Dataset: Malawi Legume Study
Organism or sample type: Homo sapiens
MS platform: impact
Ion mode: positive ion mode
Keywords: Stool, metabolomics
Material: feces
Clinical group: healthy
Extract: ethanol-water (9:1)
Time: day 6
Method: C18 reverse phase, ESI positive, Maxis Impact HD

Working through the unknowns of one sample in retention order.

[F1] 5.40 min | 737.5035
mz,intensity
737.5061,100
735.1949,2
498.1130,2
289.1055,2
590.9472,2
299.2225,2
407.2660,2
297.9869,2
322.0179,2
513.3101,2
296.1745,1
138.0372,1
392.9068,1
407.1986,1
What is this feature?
Ion formula probably C36H74NaO13+. This ion alone may not settle the call.

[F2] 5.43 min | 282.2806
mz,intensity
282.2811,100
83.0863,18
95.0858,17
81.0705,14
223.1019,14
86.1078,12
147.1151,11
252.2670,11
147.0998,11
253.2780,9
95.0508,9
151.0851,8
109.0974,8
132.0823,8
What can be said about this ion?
C18H36NO+; most likely C18H35NO as [M+H]+. No structure assigned.

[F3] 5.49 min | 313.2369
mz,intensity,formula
149.0599,100,C9H9O2+
313.2363,48,C18H33O4+ (precursor)
105.0344,10,C7H5O+
150.0620,7,
147.1212,2,
83.8668,2,
139.1096,2,
154.0066,2,
262.1278,2,
Best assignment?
C18H33O4+; most likely C18H32O4 as [M+H]+. No structure assigned. A better scan would help confirm this. (p = 0.71)

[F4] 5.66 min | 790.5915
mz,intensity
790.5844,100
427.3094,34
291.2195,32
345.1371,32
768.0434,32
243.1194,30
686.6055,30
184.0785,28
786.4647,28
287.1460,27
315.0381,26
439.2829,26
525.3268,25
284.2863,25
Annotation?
Ion formula probably C39H84NO14+. This ion alone may not settle the call. Much of the strong signal is not assigned to this ion.

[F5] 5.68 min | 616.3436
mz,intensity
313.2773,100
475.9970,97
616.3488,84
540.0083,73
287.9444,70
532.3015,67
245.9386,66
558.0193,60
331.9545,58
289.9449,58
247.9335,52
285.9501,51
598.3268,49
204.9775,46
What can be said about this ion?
Ion formula probably C27H55NO12P+. A better scan would help confirm this.

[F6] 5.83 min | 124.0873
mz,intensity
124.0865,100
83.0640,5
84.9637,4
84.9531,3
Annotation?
Ion formula probably C6H10N3+.

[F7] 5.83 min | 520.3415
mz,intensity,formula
520.3412,100,C26H51NO7P+ (precursor)
184.0745,54,C5H15NO4P+
104.1056,27,
456.1230,11,
185.0764,8,
125.0002,5,C2H6O4P+
518.2849,5,
169.0052,4,C7H6O3P+
402.2196,4,
237.1444,3,
490.9468,3,
517.4061,3,
238.0556,3,
163.0164,3,C5H8O4P+
Which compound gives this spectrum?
Tentatively the lipid LPC 18:2 (C26H50NO7P, [M+H]+). (p = 0.57)

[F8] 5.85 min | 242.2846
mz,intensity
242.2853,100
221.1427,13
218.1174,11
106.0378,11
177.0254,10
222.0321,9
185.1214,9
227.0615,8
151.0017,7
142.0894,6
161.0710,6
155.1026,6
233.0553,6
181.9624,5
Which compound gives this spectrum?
The ion is C16H36N+. A better scan would help confirm this.

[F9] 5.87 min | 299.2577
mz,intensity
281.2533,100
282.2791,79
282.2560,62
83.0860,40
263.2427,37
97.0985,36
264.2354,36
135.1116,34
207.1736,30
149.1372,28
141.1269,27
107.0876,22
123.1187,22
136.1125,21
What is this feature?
The ion is C18H35O3+. A better scan would help confirm this. Much of the strong signal is not assigned to this ion.

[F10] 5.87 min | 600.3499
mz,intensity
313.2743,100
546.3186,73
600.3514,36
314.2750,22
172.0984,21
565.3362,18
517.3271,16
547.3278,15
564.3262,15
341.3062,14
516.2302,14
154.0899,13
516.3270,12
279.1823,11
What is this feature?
Neutral losses: 2 H2O to 564.3262, 3 H2O to 546.3186. Formula: undetermined. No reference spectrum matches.

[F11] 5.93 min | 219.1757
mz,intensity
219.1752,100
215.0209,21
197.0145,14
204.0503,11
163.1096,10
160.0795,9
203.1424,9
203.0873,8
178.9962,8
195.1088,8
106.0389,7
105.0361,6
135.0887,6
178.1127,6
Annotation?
Ion formula probably C15H23O+. A better scan would help confirm this.

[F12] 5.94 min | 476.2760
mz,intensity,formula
476.2771,100,C21H44NNaO7P+ (precursor)
433.2329,65,C19H39NaO7P+ (C2H5N lost)
434.2322,25,
313.2766,16,C19H37O3+
415.2235,16,C19H37NaO6P+ (C2H7NO lost)
195.0022,15,C3H9NaO6P+
314.2932,9,
339.2906,8,
353.2563,7,
229.9873,7,
336.2351,6,
82.9440,6,
335.2533,6,
343.1274,6,
What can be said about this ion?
Tentatively the lipid LPE 16:0 (C21H44NO7P, [M+Na]+). A better scan would help confirm this. (p = 0.59)

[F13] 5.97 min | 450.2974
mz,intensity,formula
313.2750,100,C19H37O3+
282.2812,11,C18H36NO+
450.3022,10,C22H45NO6P+ (precursor)
393.2397,9,C19H38O6P+ (C3H7N lost)
216.0617,8,
436.2904,6,
198.0552,6,
142.0277,4,
278.2870,4,
173.0209,3,
164.9775,3,
447.2934,3,
376.2814,3,
448.3173,3,
Identity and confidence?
Tentatively the lipid LPE O-17:2 (C22H44NO6P, [M+H]+). A better scan would help confirm this. (p = 0.65)

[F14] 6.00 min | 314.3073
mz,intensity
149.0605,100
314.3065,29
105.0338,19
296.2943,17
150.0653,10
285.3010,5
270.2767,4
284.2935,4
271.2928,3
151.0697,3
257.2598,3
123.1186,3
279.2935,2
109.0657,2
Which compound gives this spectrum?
C19H40NO2+; most likely C19H39NO2 as [M+H]+. No structure assigned.

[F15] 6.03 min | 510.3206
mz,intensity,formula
100.0759,100,C5H10NO+
510.3206,51,C24H49NO8P+ (precursor)
313.2736,49,C19H37O3+
118.0859,14,C5H12NO2+
314.2862,11,C22H36N+
492.3155,8,
339.2935,7,
142.0239,6,
118.0006,5,
272.0903,5,
198.0510,5,
82.0672,4,
331.2885,4,
327.1894,4,
Annotation?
Ion formula probably C24H49NO8P+. (p = 0.58).
Ranked candidates for C24H48NO8P [M+H]+: 0.39 CCCCCCCCCCCCCCCC(=O)OCC(O)COP(=O)(O)OCCNC(=O)CC | 0.61 none of these

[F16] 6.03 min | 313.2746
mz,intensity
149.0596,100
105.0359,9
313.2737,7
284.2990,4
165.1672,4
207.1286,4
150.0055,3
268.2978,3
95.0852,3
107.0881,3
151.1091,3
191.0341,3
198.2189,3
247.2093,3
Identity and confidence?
Ion formula probably C19H37O3+. A better scan would help confirm this.

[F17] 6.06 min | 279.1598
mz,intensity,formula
149.0224,100,C8H5O3+
150.0276,18,
177.0193,15,
150.0458,10,
167.0344,8,C8H7O4+
243.0432,7,
205.0942,7,
236.0723,6,
220.0590,6,
254.2500,6,
120.0796,5,
222.0879,5,
223.1718,5,
184.0908,5,
Identity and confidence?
C16H23O4+; most likely C16H22O4 as [M+H]+. No structure assigned. (p = 0.90)

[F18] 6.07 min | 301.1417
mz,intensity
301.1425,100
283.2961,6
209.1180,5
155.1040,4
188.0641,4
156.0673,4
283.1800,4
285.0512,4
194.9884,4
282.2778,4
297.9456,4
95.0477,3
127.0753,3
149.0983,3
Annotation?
Ion formula probably C16H22NaO4+. A better scan would help confirm this.

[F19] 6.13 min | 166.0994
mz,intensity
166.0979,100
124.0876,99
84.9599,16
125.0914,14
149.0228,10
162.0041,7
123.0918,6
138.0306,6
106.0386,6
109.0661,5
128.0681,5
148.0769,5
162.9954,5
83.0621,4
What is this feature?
Neutral losses: C2H2O to 124.0876. Small ions: 123.0918 C7H11N2+, 109.0661 C7H9O+. Formula: undetermined. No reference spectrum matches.

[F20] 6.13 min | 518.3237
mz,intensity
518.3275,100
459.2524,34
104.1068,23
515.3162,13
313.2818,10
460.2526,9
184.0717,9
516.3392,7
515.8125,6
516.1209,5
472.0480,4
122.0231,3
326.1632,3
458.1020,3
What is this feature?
Small ions: 104.1068 C5H14NO+. Formula: undetermined. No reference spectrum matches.

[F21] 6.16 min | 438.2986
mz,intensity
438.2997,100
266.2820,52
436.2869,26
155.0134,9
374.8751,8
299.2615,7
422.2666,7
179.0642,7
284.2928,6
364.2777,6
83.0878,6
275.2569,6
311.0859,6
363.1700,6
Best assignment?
The ion is C21H45NO6P+. A better scan would help confirm this.

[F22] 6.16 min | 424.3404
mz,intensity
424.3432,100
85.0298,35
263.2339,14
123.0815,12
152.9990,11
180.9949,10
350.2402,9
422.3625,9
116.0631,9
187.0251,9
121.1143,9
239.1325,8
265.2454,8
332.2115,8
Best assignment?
Small ions: 123.0815 C8H11O+, 85.0298 C4H5O2+. Formula: undetermined. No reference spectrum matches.

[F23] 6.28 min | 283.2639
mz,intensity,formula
265.2565,100,
247.2426,63,C18H31+ (2 H2O lost)
135.1168,55,C10H15+
153.1297,47,
121.1011,43,C9H13+
181.1607,42,
97.0639,41,C6H9O+
109.1018,38,C8H13+
149.1349,38,
97.1012,38,C7H13+
129.0912,36,C7H13O2+
83.0870,28,
125.0972,28,C8H13O+
266.2523,28,
Annotation?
The ion is C18H35O2+. (p = 1.00)

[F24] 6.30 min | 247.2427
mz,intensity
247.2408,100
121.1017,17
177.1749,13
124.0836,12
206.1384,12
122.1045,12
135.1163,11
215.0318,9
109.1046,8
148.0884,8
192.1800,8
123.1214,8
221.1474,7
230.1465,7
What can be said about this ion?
Ion formula probably C18H31+.

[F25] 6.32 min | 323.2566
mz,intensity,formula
323.2573,100,C20H35O3+ (precursor)
283.2647,18,
265.2571,8,
247.2411,7,C18H31+ (C2H4O3 lost)
284.2701,5,
321.2430,4,
167.1423,4,C11H19O+
81.0719,4,
85.1019,3,C6H13+
177.1637,3,C13H21+
121.1016,3,C9H13+
181.1599,2,C12H21O+
97.1004,2,C7H13+
111.1162,2,C8H15+
Annotation?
Ion formula probably C20H35O3+. A better scan would help confirm this. (p = 0.76).
Ranked candidates for C20H34O3 [M+H]+: 0.17 oxiren-2-yl (Z)-octadec-9-enoate, CCCCCCCCC=CCCCCCCCC(=O)OC1=CO1 | 0.08 3-[(E)-hexadec-1-enyl]oxolane-2,5-dione, CCCCCCCCCCCCCCC=CC1CC(=O)OC1=O | 0.75 none of these

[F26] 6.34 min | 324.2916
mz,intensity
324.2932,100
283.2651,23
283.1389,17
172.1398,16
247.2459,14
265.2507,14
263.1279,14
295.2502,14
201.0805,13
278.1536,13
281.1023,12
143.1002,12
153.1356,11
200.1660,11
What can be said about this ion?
The ion is C20H38NO2+.

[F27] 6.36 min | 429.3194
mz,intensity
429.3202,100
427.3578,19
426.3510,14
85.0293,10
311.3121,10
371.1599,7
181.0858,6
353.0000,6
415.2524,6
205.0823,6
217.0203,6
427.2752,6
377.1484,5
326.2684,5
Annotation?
Small ions: 85.0293 C4H5O2+. Formula: undetermined. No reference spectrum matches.

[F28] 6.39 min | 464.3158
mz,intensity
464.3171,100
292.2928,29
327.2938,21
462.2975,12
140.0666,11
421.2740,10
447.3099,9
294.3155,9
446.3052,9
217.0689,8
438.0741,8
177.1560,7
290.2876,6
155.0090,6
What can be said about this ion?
Ion formula probably C23H47NO6P+. A better scan would help confirm this.

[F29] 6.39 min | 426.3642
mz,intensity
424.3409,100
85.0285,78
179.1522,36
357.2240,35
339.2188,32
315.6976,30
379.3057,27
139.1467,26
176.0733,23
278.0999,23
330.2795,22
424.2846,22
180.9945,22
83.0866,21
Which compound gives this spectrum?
Small ions: 85.0285 C4H5O2+, 83.0866 C6H11+. Formula: undetermined. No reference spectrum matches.
